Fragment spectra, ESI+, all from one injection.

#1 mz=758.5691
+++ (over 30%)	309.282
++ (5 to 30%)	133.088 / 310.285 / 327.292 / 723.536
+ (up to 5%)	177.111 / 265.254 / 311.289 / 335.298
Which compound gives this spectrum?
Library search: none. Tentative formulas, best first: C42H81NO8P+ (94% of fragment height). Elutes at 10.2 min.

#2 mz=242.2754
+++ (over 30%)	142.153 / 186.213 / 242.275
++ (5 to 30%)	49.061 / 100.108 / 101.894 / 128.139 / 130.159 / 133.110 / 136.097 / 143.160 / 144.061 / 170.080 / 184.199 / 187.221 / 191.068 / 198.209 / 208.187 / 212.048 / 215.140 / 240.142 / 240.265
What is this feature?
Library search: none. Formula: undetermined. Mass differences fit C4H8 to 186.213. Elutes at 16.1 min.

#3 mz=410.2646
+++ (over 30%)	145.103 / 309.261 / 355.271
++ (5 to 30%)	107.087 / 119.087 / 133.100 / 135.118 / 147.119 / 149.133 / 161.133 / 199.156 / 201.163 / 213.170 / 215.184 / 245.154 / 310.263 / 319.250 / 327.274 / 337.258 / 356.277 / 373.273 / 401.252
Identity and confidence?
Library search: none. Formula: undetermined. By mass alone: 149.133 C11H17+, 135.118 C10H15+, 107.087 C8H11+. Elutes at 8.0 min.

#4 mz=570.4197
+++ (over 30%)	227.200 [C14H27O2+]
++ (5 to 30%)	133.086 [C6H13O3+] / 228.203 / 309.277 [C20H37O2+]
+ (up to 5%)	177.111 / 229.205 / 241.211 / 293.201 / 301.056 / 301.141 / 553.418
What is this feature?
[M+NH4]+ of C28H56O10; probably CCCCCCCCCCCC(=O)OCCOCCOCCOCCOCCOCCOCCOCCO or a near isomer. Class: Fatty Acyls. Confidence 0.70. Elutes at 9.9 min.
Possible structures for C28H56O10 [M+NH4]+ (probability): CCCCCCCCCCCC(=O)OCCOCCOCCOCCOCCOCCOCCOCCO (0.70); other (0.30)

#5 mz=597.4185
+++ (over 30%)	227.201 [C14H27O2+]
++ (5 to 30%)	133.088 / 144.073 / 155.097 / 181.105 [C7H17O5+] / 228.204 / 277.096 / 301.146 / 302.154 / 303.154 / 309.278 [C20H37O2+] / 345.183 / 470.263 / 595.373
+ (up to 5%)	152.058 / 152.114 / 177.113 [C8H17O4+] / 233.063 [C9H13O7+] / 296.271 / 325.273 [C20H37O3+] / 404.911 / 405.751
Which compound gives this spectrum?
[M+H]+ of C30H60O11; a weak lead is CCCCCCCCCCCC(=O)OCCOCCOCCOCCOCCOCCOCCOCCOCCO or something close to it. Confidence 0.59. Elutes at 9.9 min.

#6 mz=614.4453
+++ (over 30%)	227.201 [C14H27O2+]
++ (5 to 30%)	133.086 [C6H13O3+] / 228.203 / 309.279 [C20H37O2+] / 335.123
+ (up to 5%)	202.084 / 301.138 / 315.164
Which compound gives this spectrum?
[M+NH4]+ of C30H60O11; probably CCCCCCCCCCCC(=O)OCCOCCOCCOCCOCCOCCOCCOCCOCCO or a near isomer. Confidence 0.70. Elutes at 9.9 min.
Possible structures for C30H60O11 [M+NH4]+ (probability): CCCCCCCCCCCC(=O)OCCOCCOCCOCCOCCOCCOCCOCCOCCO (0.70); other (0.30)

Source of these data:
Sample origin: Homo sapiens
Instrument: maXis
Study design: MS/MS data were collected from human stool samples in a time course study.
Material: stool
Method: maXis instrument, MS/MS
Study: Human Stool Study from Human Stool
MassIVE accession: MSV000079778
